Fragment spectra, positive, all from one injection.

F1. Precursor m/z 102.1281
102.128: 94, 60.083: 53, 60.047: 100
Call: Best ion formula, uncertain: C6H16N+. Some main peaks are unassigned, so the spectrum may be mixed. It comes off at 3.5 min.

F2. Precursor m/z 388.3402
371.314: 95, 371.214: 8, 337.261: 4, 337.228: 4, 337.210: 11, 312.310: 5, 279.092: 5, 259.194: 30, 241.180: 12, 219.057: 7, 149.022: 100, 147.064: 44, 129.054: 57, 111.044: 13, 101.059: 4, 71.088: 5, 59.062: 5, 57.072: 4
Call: Composition C22H46NO4+; not identified further. Class: Fatty Acyls. It comes off at 3.5 min.
Assigned peaks: m/z 101.059 C5H9O2+ | m/z 111.044 C6H7O2+ | m/z 129.054 C6H9O3+ | m/z 147.064 C6H11O4+ | m/z 371.314 C22H43O4+ (NH3 lost)

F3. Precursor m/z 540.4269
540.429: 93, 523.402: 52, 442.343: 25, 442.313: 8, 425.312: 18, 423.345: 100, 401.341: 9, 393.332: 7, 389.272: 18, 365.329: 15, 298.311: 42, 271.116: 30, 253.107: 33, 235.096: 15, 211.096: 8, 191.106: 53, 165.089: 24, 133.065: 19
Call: Formula candidates: C31H58NO6+ 0.87. The first would be C31H54O6 as [M+NH4]+. Under C31H58NO6+: assigned ions: 523.402 C31H55O6+, 423.345 C26H47O4+, 298.311 C19H40NO+, 271.116 C13H19O6+, 253.107 C13H17O5+, 235.096 C13H15O4+, 211.096 C11H15O4+, 191.106 C12H15O2+, 133.065 C9H9O+. It comes off at 3.7 min.

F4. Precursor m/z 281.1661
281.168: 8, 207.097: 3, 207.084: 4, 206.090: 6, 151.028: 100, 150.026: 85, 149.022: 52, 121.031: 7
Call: Best ion formula, uncertain: C16H23O4+. The selected precursor is its M+2 isotope peak. It comes off at 3.4 min.

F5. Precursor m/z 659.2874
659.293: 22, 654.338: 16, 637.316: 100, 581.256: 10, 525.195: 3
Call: Best ion formula, uncertain: C33H50NaO8P2+. Some main peaks are unassigned, so the spectrum may be mixed. It comes off at 3.4 min.

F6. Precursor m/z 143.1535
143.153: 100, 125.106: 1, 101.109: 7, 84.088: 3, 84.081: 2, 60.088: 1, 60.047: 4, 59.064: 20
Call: Precursor loses C3H9N to 84.081. Fragments with one fitting formula: 84.081 C5H10N+. It comes off at 3.6 min.

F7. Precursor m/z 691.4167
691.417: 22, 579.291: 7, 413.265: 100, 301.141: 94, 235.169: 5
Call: Best ion formula, uncertain: C40H60NaO8+. It comes off at 3.4 min.
Assigned peaks: m/z 235.169 C15H23O2+ | m/z 301.141 C16H22NaO4+ | m/z 413.265 C24H38NaO4+ | m/z 579.291 C32H44NaO8+ | m/z 691.417 C40H60NaO8+ (precursor)

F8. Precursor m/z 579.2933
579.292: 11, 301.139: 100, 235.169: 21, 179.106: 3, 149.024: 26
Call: [2M+Na]+ of C16H22O4; a weak lead is Dibutyl phthalate, CCCCOC(=O)c1ccccc1C(=O)OCCCC or something close to it. Class: Benzene and substituted derivatives. Another ion of the same compound would help confirm this. It comes off at 3.3 min.
Assigned peaks: m/z 149.024 C8H5O3+ | m/z 235.169 C15H23O2+ | m/z 301.139 C16H22NaO4+ | m/z 579.292 C32H44NaO8+ (precursor)

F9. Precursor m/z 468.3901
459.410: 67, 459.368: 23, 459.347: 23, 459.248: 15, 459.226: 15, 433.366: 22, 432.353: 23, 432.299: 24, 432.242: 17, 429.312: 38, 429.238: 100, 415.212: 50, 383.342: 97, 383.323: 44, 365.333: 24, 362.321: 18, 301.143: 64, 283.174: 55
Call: Unassigned. It comes off at 3.6 min.

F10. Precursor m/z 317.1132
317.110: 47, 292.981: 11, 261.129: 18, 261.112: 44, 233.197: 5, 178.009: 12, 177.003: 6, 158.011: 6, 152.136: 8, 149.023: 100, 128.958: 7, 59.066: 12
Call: Formula candidates: C16H17N2O5+ 0.50. The first would be C16H16N2O5 as [M+H]+. Under C16H17N2O5+: fragment formulas: 261.112 C15H17O4+, 149.023 C8H5O3+. It comes off at 3.4 min.

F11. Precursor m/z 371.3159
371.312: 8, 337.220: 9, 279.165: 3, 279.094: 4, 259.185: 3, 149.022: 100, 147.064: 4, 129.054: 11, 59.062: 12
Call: Composition C22H43O4+; not identified further. Another ion of the same compound would help confirm this. It comes off at 3.5 min.

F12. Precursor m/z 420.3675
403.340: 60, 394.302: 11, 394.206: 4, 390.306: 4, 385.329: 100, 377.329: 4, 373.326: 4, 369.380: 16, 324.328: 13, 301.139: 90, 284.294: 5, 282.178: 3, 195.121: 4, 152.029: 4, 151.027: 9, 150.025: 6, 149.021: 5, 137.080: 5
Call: Precursor loses NH3 to 403.340, H2O + NH3 to 385.329. It comes off at 3.4 min.

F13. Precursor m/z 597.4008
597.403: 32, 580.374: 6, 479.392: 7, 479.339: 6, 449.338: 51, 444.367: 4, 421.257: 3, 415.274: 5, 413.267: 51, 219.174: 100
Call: No annotation. It comes off at 3.3 min.

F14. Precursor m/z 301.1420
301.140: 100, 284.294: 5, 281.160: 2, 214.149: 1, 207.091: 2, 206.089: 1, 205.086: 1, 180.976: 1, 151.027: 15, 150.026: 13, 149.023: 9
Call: Composition C16H22NaO4+; not identified further. It comes off at 3.4 min.

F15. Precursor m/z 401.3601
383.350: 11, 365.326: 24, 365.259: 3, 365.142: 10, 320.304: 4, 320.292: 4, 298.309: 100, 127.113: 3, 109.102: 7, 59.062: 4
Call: Precursor loses H2O to 383.350. Fragments with one fitting formula: 109.102 C8H13+. It comes off at 3.6 min.

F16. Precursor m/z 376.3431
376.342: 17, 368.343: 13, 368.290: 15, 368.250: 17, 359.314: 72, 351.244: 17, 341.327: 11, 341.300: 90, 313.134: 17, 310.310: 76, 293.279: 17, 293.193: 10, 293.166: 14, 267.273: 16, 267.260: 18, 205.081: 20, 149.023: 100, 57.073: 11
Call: Best ion formula, uncertain: C21H46NO4+. It comes off at 3.6 min.

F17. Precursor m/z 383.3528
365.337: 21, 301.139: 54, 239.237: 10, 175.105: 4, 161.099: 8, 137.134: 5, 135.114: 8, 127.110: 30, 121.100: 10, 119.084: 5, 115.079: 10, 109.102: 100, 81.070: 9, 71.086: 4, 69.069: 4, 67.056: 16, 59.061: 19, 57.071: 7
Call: Fragments with one fitting formula: 109.102 C8H13+, 81.070 C6H9+, 59.061 C2H7N2+. It comes off at 3.6 min.

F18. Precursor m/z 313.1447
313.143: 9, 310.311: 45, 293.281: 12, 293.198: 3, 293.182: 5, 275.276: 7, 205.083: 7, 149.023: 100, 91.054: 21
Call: [M+H]+ of C19H20O4; a weak lead is Benzyl butyl phthalate, CCCCOC(=O)c1ccccc1C(=O)OCc1ccccc1 or something close to it. It comes off at 3.6 min.
Possible structures for C19H20O4 [M+H]+ (probability): Benzyl butyl phthalate, CCCCOC(=O)c1ccccc1C(=O)OCc1ccccc1: 51% | other: 49%
Assigned peaks: m/z 91.054 C7H7+ | m/z 149.023 C8H5O3+ | m/z 313.143 C19H21O4+ (precursor)

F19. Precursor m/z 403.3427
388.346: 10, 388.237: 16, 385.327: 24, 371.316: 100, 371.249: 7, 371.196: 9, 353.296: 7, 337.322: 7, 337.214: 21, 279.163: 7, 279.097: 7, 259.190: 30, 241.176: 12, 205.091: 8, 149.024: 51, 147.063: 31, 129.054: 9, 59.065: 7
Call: Best ion formula, uncertain: C23H47O5+. It comes off at 3.5 min.

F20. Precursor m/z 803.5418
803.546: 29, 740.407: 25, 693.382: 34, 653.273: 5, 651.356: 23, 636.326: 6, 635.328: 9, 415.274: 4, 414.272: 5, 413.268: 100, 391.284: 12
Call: Best ion formula, uncertain: C48H76NaO8+. Class: Steroids and steroid derivatives. It comes off at 3.7 min.

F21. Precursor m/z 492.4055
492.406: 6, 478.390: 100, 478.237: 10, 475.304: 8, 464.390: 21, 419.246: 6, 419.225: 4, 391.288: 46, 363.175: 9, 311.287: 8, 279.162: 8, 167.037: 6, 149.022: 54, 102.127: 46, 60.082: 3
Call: Best ion formula, uncertain: C30H54NO4+. The call may need more than this one scan. It comes off at 3.4 min.
Assigned peaks: m/z 149.022 C8H5O3+ | m/z 478.390 C29H52NO4+ (CH2 lost) | m/z 492.406 C30H54NO4+ (precursor)

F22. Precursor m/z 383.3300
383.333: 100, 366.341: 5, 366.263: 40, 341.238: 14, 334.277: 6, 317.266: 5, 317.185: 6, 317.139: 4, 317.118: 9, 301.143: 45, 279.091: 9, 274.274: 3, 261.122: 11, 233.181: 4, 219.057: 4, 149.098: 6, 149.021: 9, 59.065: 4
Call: No annotation. It comes off at 3.4 min.

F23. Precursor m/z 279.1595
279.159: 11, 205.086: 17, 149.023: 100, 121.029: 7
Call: [M+H]+ of C16H22O4; a weak lead is Dibutyl phthalate, CCCCOC(=O)c1ccccc1C(=O)OCCCC or something close to it. Class: Benzene and substituted derivatives. It comes off at 3.5 min.
Possible structures for C16H22O4 [M+H]+ (probability): Dibutyl phthalate, CCCCOC(=O)c1ccccc1C(=O)OCCCC: 36% | Octyl hydrogen phthalate, CCCCCCCCOC(=O)c1ccccc1C(=O)O: 8% | Butyl isobutyl phthalate, CCCCOC(=O)c1ccccc1C(=O)OCC(C)C: 8% | Diisobutyl phthalate, CC(C)COC(=O)c1ccccc1C(=O)OCC(C)C: 6% | other: 42%
Assigned peaks: m/z 121.029 C7H5O2+ | m/z 149.023 C8H5O3+ | m/z 205.086 C12H13O3+ (C4H10O lost) | m/z 279.159 C16H23O4+ (precursor)

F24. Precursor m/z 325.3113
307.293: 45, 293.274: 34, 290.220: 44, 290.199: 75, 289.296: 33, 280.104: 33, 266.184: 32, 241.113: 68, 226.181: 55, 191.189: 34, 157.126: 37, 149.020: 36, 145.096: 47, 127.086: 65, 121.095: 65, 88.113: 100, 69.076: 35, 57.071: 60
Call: Unknown. It comes off at 3.8 min.

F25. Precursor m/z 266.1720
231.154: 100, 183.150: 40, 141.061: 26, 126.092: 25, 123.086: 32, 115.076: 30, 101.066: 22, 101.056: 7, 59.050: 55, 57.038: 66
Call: Fragments with one fitting formula: 126.092 C7H12NO+, 115.076 C6H11O2+, 59.050 C3H7O+. It comes off at 3.5 min.

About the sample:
Run type: pooled QC
Project: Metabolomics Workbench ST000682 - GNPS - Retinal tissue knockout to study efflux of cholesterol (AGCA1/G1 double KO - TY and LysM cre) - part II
Keywords: Metabolomics Workbench, ST000682, MS analysis
MassIVE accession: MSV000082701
